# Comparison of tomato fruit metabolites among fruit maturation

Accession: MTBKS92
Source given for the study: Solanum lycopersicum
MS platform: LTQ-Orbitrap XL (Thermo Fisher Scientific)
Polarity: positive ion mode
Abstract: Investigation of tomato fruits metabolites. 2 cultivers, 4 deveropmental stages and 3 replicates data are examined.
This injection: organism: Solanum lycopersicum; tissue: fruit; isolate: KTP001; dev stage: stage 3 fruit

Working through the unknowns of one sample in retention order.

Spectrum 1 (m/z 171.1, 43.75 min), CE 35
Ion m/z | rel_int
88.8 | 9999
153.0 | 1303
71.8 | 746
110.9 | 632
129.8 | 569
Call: Best ion formula, uncertain: C9H19N2O+. The call may need more than this one scan.

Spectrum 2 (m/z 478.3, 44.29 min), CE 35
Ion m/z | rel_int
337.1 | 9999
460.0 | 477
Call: Best ion formula, uncertain: C23H45NO7P+. The call may need more than this one scan. Confidence 0.77.

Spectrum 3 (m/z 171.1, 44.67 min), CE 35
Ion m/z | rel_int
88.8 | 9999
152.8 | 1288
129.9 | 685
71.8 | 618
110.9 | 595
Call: Best ion formula, uncertain: C9H19N2O+. The call may need more than this one scan.

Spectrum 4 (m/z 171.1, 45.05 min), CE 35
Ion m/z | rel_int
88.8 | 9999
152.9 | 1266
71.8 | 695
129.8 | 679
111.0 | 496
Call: Best ion formula, uncertain: C9H19N2O+. The call may need more than this one scan.

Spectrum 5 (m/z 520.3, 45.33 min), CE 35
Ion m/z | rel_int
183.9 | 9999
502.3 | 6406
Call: Best ion formula, uncertain: C26H51NO7P+. The call may need more than this one scan.

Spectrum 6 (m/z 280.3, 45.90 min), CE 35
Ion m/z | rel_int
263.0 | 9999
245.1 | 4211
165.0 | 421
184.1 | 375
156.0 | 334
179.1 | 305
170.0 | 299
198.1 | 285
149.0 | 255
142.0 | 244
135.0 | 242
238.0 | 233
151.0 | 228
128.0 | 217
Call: Best ion formula, uncertain: C18H34NO+. The call may need more than this one scan.

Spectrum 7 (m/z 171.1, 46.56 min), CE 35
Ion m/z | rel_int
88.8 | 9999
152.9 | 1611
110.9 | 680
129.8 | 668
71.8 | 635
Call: Best ion formula, uncertain: C9H19N2O+. The call may need more than this one scan.

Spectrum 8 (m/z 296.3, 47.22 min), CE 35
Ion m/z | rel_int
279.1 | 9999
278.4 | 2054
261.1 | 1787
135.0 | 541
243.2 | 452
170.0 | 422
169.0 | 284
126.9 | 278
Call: Best ion formula, uncertain: C18H34NO2+. The call may need more than this one scan.

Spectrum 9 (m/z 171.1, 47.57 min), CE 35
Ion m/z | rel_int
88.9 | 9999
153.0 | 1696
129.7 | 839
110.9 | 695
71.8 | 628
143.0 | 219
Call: Best ion formula, uncertain: C9H19N2O+. The call may need more than this one scan.

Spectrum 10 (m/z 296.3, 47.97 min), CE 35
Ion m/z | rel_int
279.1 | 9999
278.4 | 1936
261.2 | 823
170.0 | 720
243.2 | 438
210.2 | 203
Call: Best ion formula, uncertain: C18H34NO2+. The call may need more than this one scan.

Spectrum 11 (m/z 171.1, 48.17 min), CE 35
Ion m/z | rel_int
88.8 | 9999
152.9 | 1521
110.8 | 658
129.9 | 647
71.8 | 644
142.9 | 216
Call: Best ion formula, uncertain: C9H19N2O+. The call may need more than this one scan.

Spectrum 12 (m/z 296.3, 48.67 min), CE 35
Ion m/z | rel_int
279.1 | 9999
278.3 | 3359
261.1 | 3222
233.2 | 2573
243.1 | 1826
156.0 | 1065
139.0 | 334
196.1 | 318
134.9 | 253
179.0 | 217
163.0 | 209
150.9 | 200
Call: Best ion formula, uncertain: C18H34NO2+. The call may need more than this one scan.

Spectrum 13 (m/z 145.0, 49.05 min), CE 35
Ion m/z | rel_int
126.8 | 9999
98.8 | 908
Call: Best ion formula, uncertain: C6H9O4+. The call may need more than this one scan.

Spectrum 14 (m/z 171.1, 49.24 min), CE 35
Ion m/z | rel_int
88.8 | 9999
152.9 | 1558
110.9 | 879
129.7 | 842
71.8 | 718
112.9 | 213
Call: Best ion formula, uncertain: C9H19N2O+. The call may need more than this one scan.

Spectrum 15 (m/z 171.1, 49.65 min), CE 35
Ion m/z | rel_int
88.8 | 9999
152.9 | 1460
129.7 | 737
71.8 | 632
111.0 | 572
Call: Best ion formula, uncertain: C9H19N2O+. The call may need more than this one scan.
